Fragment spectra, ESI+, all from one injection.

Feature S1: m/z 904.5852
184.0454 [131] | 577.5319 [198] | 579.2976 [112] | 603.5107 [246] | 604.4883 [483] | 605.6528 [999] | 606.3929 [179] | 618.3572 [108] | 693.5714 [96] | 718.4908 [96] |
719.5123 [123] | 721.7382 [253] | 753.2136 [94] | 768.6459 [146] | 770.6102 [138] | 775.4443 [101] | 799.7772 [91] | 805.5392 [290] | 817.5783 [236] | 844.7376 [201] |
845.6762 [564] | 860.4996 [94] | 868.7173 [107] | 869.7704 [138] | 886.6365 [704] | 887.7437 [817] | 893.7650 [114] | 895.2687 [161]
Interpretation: Tentative composition C47H87NO13P+. Retention time: 2045 s.

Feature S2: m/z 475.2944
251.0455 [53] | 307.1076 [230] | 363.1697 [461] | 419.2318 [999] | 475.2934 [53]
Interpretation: Ion C28H44O4P+, likely [M+H]+ of C28H43O4P; structure open. Confidence 0.89. Retention time: 2045 s.
Assigned peaks: 251.0455: C12H12O4P+; 307.1076: C16H20O4P+; 363.1697: C20H28O4P+; 419.2318: C24H36O4P+; 475.2934: C28H44O4P+ (precursor)
Chance of each structure for C28H43O4P [M+H]+: 0.25 bis(2,4-ditert-butylphenyl) hydrogen phosphate, CC(C)(C)c1ccc(OP(=O)(O)Oc2ccc(C(C)(C)C)cc2C(C)(C)C)c(C(C)(C)C)c1; 0.05 bis(3,5-ditert-butyl-4-hydroxyphenyl)phosphinic acid, CC(C)(C)c1cc(P(=O)(O)c2cc(C(C)(C)C)c(O)c(C(C)(C)C)c2)cc(C(C)(C)C)c1O; 0.04 CC(C)(C)c1cc(-c2cc(C(C)(C)C)cc(C(C)(C)C)c2OP(O)O)c(O)c(C(C)(C)C)c1; 0.03 bis(3,5-ditert-butylphenyl) hydrogen phosphate, CC(C)(C)c1cc(OP(=O)(O)Oc2cc(C(C)(C)C)cc(C(C)(C)C)c2)cc(C(C)(C)C)c1; 0.03 CC(C)(C)c1cc(OPOc2cc(C(C)(C)C)c(O)c(C(C)(C)C)c2)cc(C(C)(C)C)c1O (in silico); 0.60 something else

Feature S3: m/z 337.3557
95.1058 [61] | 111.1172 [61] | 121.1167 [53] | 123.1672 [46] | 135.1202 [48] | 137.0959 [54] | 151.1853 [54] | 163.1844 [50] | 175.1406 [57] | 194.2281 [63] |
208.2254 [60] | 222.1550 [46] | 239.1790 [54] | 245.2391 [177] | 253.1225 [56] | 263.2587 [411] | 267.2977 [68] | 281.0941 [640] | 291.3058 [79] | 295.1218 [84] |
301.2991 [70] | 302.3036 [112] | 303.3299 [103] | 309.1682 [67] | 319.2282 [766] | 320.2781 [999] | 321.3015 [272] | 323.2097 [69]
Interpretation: Tentative composition C22H45N2+. Much of the strong signal is not assigned to this ion. Retention time: 2048 s.

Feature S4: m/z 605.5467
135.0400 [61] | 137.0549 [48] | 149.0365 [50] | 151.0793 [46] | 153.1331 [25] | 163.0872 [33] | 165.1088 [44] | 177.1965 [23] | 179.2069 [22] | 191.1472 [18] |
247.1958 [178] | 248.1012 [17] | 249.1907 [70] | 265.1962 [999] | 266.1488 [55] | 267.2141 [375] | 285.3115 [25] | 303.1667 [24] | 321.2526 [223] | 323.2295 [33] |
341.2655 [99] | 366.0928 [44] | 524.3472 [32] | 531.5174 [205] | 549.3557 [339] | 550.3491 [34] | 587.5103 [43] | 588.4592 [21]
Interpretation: Ion formula C39H73O4+; adduct and structure open. A better scan would help confirm this. Retention time: 2050 s.

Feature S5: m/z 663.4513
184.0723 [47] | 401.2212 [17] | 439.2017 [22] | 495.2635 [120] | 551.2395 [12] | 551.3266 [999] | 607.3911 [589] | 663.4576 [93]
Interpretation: [M+H]+ of C42H63O4P; probably Tris(2,4-di-tert-butylphenyl)phosphate, CC(C)(C)c1ccc(OP(=O)(Oc2ccc(C(C)(C)C)cc2C(C)(C)C)Oc2ccc(C(C)(C)C)cc2C(C)(C)C)c(C(C)(C)C)c1 or a near isomer. Confidence 0.77. Retention time: 2056 s.
Assigned peaks: 495.2635: C30H40O4P+; 551.3266: C34H48O4P+; 663.4576: C42H64O4P+ (precursor)
Chance of each structure for C42H63O4P [M+H]+: 0.38 Tris(2,4-di-tert-butylphenyl)phosphate, CC(C)(C)c1ccc(OP(=O)(Oc2ccc(C(C)(C)C)cc2C(C)(C)C)Oc2ccc(C(C)(C)C)cc2C(C)(C)C)c(C(C)(C)C)c1; 0.62 something else

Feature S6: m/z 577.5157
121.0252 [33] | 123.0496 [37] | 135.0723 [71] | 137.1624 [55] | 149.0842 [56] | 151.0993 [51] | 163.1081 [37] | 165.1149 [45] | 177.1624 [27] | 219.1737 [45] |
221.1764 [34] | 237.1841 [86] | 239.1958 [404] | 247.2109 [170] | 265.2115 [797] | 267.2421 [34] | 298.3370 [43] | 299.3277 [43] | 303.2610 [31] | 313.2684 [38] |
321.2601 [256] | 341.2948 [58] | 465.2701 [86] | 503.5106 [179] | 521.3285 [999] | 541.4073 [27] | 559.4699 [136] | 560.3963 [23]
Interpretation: Tentative composition C37H69O4+. A better scan would help confirm this. Much of the strong signal is not assigned to this ion. Retention time: 2061 s.

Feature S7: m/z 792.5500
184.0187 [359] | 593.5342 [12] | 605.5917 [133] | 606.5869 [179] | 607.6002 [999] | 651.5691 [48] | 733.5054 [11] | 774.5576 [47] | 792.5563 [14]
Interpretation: Tentative composition C45H79NO8P+. Retention time: 2068 s.

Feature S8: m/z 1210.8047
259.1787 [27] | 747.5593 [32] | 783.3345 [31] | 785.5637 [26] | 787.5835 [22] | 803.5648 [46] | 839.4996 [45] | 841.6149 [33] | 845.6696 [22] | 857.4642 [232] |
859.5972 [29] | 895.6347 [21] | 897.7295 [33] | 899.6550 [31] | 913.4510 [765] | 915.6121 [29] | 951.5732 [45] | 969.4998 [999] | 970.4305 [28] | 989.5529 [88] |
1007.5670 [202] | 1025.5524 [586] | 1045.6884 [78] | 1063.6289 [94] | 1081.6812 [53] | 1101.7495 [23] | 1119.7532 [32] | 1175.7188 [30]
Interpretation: Tentative composition C61H109N11NaO12+. A better scan would help confirm this. Much of the strong signal is not assigned to this ion. Retention time: 2073 s.

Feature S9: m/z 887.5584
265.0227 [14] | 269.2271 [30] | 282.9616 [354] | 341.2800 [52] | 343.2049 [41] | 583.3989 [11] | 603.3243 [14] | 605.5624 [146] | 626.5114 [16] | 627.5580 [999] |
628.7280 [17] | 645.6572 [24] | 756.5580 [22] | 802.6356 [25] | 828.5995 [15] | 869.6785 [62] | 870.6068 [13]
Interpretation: Ion C45H85NaO13P+, likely [M+Na]+ of C45H85O13P; structure open. A better scan would help confirm this. Confidence 0.72. Retention time: 2089 s.
Assigned peaks: 341.2800: C22H38NaO+; 343.2049: C25H27O+

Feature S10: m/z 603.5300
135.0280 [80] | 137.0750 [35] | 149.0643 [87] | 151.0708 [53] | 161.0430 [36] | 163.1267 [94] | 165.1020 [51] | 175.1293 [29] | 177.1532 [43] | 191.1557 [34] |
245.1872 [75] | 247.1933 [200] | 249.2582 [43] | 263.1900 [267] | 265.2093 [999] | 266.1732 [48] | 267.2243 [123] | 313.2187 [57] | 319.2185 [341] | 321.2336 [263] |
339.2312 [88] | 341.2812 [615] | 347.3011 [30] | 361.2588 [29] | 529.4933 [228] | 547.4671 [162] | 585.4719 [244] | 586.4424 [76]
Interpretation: Tentative composition C39H71O4+. A better scan would help confirm this. Much of the strong signal is not assigned to this ion. Retention time: 2092 s.

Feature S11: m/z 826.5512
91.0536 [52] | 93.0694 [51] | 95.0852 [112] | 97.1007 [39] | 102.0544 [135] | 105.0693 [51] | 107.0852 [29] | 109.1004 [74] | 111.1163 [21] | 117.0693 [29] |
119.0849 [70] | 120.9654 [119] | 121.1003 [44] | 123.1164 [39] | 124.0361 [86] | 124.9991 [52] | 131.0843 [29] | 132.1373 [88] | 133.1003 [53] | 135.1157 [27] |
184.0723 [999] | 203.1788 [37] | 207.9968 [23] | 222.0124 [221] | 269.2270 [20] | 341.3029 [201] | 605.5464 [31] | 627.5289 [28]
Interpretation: Low-mass fragments fit 133.1003 C10H13+, 132.1373 C7H18NO+, 119.0849 C9H11+, 109.1004 C8H13+, 105.0693 C8H9+, 102.0544 C4H8NO2+, 95.0852 C7H11+, 93.0694 C7H9+, 91.0536 C7H7+. Retention time: 2095 s.

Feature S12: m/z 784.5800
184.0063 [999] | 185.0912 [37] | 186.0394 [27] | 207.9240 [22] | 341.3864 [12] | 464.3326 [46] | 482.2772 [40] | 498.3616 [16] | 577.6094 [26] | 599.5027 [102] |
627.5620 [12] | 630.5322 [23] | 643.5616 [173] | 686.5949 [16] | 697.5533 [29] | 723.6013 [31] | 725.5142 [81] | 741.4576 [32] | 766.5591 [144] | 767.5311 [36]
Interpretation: Ion C44H83NO8P+, likely [M+H]+ of C44H82NO8P; structure open. Confidence 0.77. Retention time: 2098 s.
Assigned peaks: 643.5616: C42H75O4+

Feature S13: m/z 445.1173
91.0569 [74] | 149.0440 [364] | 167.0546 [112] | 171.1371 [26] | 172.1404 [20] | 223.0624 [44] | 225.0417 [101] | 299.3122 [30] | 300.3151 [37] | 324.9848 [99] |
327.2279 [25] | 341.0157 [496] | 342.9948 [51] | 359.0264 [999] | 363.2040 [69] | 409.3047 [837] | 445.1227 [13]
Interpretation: Reads as siloxane background ion. Confidence 0.95. Retention time: 2102 s.

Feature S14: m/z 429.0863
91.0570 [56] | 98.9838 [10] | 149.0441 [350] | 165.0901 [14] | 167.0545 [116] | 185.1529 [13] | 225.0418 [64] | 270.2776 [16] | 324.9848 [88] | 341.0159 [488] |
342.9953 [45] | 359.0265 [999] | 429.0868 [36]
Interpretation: Reads as siloxane background ion. Confidence 0.95. Retention time: 2105 s.

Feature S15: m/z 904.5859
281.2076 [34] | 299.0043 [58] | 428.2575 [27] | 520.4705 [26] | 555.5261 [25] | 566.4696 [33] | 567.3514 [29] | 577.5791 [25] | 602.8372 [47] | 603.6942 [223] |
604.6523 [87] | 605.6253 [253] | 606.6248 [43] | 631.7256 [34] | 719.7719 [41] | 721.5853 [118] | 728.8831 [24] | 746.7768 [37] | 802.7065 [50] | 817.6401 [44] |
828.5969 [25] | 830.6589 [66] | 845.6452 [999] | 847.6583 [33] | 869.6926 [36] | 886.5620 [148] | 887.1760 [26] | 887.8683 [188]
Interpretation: Tentative composition C47H87NO13P+. Much of the strong signal is not assigned to this ion. Retention time: 2109 s.

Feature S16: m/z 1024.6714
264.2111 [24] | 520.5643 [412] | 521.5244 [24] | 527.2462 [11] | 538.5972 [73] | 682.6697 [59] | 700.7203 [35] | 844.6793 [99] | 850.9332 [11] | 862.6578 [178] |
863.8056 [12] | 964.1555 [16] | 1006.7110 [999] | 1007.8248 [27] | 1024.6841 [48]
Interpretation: Tentative composition C52H98NO18+. A better scan would help confirm this. Much of the strong signal is not assigned to this ion. Retention time: 2110 s.

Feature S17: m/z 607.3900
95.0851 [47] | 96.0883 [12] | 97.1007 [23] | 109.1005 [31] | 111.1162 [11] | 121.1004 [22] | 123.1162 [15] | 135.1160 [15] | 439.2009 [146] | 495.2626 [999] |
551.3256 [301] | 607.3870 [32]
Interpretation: Ion C38H56O4P+, likely [M+H]+ of C38H55O4P; structure open. Confidence 0.86. Retention time: 2111 s.
Assigned peaks: 95.0851: C7H11+; 439.2009: C26H32O4P+; 495.2626: C30H40O4P+; 551.3256: C34H48O4P+; 607.3870: C38H56O4P+ (precursor)
Chance of each structure for C38H55O4P [M+H]+: 0.16 CC(C)(C)c1ccc(OP(=O)(Oc2ccc(C(C)(C)C)cc2C(C)(C)C)Oc2ccc(C(C)(C)C)cc2C(C)(C)C)cc1 (in silico); 0.04 (2-tert-butylphenyl) bis(2,4-ditert-butylphenyl) phosphate, CC(C)(C)c1ccc(OP(=O)(Oc2ccccc2C(C)(C)C)Oc2ccc(C(C)(C)C)cc2C(C)(C)C)c(C(C)(C)C)c1; 0.80 something else

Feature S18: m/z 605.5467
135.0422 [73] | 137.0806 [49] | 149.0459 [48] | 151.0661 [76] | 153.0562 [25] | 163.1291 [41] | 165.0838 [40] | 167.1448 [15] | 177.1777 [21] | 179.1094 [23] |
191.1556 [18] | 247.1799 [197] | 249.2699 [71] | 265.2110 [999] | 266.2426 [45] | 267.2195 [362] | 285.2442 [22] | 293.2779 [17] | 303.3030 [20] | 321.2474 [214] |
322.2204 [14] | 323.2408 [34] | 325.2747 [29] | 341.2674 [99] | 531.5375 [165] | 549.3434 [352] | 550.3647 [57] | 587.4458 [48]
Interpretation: Ion formula C39H73O4+; adduct and structure open. A better scan would help confirm this. Retention time: 2115 s.

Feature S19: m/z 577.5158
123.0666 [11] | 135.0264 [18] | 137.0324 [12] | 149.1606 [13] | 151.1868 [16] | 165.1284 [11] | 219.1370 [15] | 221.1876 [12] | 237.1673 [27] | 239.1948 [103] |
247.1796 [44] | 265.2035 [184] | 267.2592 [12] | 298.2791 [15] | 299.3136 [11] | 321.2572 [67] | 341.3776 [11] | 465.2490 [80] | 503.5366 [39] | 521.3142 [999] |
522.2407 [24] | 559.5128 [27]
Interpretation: Tentative composition C37H69O4+. A better scan would help confirm this. Much of the strong signal is not assigned to this ion. Retention time: 2128 s.

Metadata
Organism: Homo sapiens
Instrument: LTQ Orbitrap Velos
Preparation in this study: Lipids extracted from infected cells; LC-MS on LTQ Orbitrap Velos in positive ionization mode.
Material: cells
Dose: MOI 5
Strain: 2B4
Time: 12 h post-infection
Method: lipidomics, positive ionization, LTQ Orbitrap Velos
Treatment: icSARS-CoV infection
Project: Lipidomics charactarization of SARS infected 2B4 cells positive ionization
Keywords: proteomics
